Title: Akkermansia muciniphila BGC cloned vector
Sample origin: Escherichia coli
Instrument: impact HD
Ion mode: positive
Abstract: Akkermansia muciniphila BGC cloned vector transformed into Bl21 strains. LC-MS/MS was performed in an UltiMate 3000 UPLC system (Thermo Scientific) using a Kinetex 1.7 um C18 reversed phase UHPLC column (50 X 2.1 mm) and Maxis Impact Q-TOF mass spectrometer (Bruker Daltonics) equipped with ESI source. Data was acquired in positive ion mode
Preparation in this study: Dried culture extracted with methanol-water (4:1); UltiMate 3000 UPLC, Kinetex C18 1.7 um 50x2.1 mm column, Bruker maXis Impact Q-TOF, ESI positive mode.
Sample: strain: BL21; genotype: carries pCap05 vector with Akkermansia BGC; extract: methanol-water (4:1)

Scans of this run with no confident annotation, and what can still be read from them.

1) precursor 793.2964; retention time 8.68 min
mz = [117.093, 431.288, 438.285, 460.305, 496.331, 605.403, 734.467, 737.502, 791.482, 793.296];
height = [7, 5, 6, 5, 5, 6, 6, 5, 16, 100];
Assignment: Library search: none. No formula scored well.

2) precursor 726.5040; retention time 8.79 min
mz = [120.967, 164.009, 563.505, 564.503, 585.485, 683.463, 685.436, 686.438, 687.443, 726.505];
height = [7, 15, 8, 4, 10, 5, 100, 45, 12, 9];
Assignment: Tentative composition C38H74NNaO8P+. Some main peaks are unassigned, so the spectrum may be mixed.

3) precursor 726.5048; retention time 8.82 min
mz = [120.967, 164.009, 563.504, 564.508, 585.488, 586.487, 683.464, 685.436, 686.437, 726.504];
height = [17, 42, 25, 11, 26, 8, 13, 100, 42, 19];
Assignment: Tentative composition C38H74NNaO8P+. Some main peaks are unassigned, so the spectrum may be mixed.

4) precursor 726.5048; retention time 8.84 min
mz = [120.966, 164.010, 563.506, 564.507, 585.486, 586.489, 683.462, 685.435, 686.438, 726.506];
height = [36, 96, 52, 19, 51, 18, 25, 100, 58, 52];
assignment = ["", "C2H8NNaO4P+", "C36H67O4+", "", "C36H66NaO4+", "", "", "", "", ""]
Assignment: Tentative composition C38H74NNaO8P+.
